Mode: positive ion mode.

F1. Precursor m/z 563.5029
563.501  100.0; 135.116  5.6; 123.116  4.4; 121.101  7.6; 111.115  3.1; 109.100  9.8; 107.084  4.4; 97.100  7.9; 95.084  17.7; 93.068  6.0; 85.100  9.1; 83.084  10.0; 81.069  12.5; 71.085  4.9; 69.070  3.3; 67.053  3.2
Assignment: Likely formula C36H68O5 ([M+H-H2O]+, ion C36H67O4+). A better scan would help confirm this. Estimated probability 0.87. Eluted at 20.4 min.
Peak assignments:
  m/z 69.070 C5H9+
  m/z 71.085 C5H11+
  m/z 81.069 C6H9+
  m/z 95.084 C7H11+
  m/z 97.100 C7H13+
  m/z 107.084 C8H11+
  m/z 109.100 C8H13+
  m/z 111.115 C8H15+
  m/z 123.116 C9H15+
  m/z 135.116 C10H15+
  m/z 563.501 C36H67O4+ (precursor)

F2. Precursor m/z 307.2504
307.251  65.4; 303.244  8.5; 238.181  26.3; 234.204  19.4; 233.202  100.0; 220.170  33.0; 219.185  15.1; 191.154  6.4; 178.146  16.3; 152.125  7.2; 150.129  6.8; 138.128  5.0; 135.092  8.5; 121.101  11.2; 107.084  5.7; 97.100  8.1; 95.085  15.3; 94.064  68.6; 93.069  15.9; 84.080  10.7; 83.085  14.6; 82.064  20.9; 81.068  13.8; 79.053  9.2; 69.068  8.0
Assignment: Small ions: 138.128 C9H16N+, 107.084 C8H11+, 97.100 C7H13+, 95.085 C7H11+, 94.064 C6H8N+, 93.069 C7H9+, 84.080 C5H10N+, 83.085 C6H11+, 82.064 C5H8N+, 79.053 C6H7+. Eluted at 20.5 min.

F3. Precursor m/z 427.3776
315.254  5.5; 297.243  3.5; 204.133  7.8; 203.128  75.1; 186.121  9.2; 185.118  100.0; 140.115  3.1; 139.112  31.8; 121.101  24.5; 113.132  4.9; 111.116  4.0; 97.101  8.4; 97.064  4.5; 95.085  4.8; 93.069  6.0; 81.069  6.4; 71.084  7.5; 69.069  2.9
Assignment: Small ions: 97.101 C7H13+, 93.069 C7H9+, 81.069 C6H9+, 71.084 C5H11+. Eluted at 20.5 min.

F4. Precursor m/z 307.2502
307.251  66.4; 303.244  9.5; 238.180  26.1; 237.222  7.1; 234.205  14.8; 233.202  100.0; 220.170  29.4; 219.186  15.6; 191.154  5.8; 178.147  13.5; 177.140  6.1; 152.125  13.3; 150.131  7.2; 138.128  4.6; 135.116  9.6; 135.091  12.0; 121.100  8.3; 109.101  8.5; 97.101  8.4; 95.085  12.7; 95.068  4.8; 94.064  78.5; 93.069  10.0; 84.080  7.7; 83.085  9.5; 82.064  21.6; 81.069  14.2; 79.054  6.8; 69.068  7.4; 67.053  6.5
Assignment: Small ions: 135.091 C8H11N2+, 97.101 C7H13+, 95.085 C7H11+, 94.064 C6H8N+, 93.069 C7H9+, 84.080 C5H10N+, 83.085 C6H11+, 82.064 C5H8N+, 81.069 C6H9+, 79.054 C6H7+, 67.053 C5H7+. Eluted at 20.5 min.

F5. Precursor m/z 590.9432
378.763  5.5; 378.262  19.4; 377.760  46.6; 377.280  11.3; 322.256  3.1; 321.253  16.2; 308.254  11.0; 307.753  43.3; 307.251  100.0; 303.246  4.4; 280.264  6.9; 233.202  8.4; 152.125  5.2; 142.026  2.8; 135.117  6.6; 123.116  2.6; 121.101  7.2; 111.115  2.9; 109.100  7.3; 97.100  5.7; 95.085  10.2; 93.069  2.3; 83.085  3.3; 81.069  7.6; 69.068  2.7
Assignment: Small ions: 135.117 C10H15+, 109.100 C8H13+, 97.100 C7H13+, 95.085 C7H11+, 81.069 C6H9+. Eluted at 20.6 min.

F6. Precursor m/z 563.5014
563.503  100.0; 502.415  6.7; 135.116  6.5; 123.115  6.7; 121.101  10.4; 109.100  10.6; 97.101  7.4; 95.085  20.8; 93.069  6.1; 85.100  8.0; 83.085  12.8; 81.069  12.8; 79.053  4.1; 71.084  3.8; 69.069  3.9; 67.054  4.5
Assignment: Best ion formula, uncertain: C36H67O4+. Estimated probability 0.63. Eluted at 20.7 min.
Peak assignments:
  m/z 67.054 C5H7+
  m/z 69.069 C5H9+
  m/z 79.053 C6H7+
  m/z 81.069 C6H9+
  m/z 83.085 C6H11+
  m/z 85.100 C6H13+
  m/z 93.069 C7H9+
  m/z 95.085 C7H11+
  m/z 97.101 C7H13+
  m/z 109.100 C8H13+
  m/z 123.115 C9H15+
  m/z 135.116 C10H15+
  m/z 563.503 C36H67O4+ (precursor)

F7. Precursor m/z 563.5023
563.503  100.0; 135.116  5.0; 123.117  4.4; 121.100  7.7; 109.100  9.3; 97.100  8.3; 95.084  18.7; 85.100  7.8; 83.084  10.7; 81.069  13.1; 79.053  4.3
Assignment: Best ion formula, uncertain: C36H67O4+. Estimated probability 0.63. Eluted at 20.7 min.
Peak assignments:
  m/z 79.053 C6H7+
  m/z 81.069 C6H9+
  m/z 83.084 C6H11+
  m/z 85.100 C6H13+
  m/z 97.100 C7H13+
  m/z 109.100 C8H13+
  m/z 123.117 C9H15+
  m/z 135.116 C10H15+
  m/z 563.503 C36H67O4+ (precursor)

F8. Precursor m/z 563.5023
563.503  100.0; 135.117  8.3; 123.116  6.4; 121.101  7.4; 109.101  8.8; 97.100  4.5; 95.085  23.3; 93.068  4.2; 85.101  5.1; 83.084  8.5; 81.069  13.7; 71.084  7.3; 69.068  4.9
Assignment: Best ion formula, uncertain: C36H67O4+. Estimated probability 0.63. Eluted at 20.7 min.
Peak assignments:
  m/z 81.069 C6H9+
  m/z 83.084 C6H11+
  m/z 85.101 C6H13+
  m/z 95.085 C7H11+
  m/z 97.100 C7H13+
  m/z 109.101 C8H13+
  m/z 123.116 C9H15+
  m/z 135.117 C10H15+
  m/z 563.503 C36H67O4+ (precursor)

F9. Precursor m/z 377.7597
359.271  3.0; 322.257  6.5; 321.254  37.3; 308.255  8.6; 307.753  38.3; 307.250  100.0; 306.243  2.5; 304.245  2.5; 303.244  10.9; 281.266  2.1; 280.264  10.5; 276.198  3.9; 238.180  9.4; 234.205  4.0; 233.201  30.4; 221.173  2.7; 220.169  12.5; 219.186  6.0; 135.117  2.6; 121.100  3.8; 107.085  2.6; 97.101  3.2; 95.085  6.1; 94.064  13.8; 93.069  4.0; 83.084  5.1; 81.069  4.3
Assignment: Small ions: 95.085 C7H11+, 94.064 C6H8N+, 83.084 C6H11+. Eluted at 20.8 min.

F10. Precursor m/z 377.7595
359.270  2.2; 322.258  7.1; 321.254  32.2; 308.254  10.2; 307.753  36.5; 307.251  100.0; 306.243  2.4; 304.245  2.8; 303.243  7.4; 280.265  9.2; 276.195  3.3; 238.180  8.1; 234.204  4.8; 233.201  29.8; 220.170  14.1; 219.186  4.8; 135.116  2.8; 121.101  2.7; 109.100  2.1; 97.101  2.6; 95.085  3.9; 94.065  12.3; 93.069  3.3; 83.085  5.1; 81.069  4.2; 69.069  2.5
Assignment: Small ions: 94.065 C6H8N+, 83.085 C6H11+. Eluted at 20.8 min.

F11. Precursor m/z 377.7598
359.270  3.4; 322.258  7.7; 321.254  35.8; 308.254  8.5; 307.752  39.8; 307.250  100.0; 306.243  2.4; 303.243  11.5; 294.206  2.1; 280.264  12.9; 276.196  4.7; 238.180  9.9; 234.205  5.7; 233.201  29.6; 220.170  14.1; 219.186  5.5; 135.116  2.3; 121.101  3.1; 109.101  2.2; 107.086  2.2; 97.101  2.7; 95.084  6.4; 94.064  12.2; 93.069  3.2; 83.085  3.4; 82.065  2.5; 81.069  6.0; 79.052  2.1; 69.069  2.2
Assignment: Small ions: 95.084 C7H11+, 94.064 C6H8N+, 81.069 C6H9+. Eluted at 20.8 min.

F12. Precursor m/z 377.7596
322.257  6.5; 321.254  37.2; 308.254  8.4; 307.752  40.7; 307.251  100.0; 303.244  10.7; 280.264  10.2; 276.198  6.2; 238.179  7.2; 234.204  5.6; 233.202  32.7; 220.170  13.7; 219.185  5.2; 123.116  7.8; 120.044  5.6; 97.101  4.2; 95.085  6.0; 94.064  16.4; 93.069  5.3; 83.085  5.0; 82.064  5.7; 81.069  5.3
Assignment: Small ions: 123.116 C9H15+, 95.085 C7H11+, 94.064 C6H8N+, 93.069 C7H9+, 81.069 C6H9+. Eluted at 21.0 min.

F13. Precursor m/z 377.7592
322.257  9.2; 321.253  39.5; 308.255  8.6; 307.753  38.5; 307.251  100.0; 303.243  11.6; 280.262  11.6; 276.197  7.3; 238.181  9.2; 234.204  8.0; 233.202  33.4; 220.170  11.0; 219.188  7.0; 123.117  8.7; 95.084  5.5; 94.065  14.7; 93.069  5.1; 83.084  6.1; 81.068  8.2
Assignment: Small ions: 123.117 C9H15+, 94.065 C6H8N+, 93.069 C7H9+. Eluted at 21.1 min.

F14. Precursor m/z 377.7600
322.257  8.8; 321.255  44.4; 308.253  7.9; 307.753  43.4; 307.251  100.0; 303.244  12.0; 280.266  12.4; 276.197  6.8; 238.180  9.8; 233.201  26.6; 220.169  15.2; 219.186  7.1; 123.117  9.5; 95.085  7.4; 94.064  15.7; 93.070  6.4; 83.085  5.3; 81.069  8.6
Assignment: Small ions: 123.117 C9H15+, 95.085 C7H11+, 94.064 C6H8N+, 93.070 C7H9+, 83.085 C6H11+. Eluted at 21.1 min.

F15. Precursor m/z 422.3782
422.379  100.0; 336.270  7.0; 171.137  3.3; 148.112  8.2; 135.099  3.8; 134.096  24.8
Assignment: Ranked ion formulas (unconfirmed): C30H48N+ (55% of fragment height). Top candidate: [M+H]+ of C30H47N. If C30H48N+: peaks explained: 148.112 C10H14N+, 134.096 C9H12N+. Eluted at 21.3 min.

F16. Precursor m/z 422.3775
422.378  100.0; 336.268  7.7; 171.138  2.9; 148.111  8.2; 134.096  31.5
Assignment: Likely formula C30H47N ([M+H]+, ion C30H48N+). Likely class: Benzene and substituted derivatives. Estimated probability 0.71. Eluted at 21.3 min.
Peak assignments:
  m/z 134.096 C9H12N+
  m/z 148.111 C10H14N+
  m/z 336.268 C24H34N+ (C6H14 lost)
  m/z 422.378 C30H48N+ (precursor)

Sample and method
Species: Pseudoalteromonas
Instrument: impact II
Extract: dried (lyophilized) material
Material: bacterial culture from coral isolate
Repository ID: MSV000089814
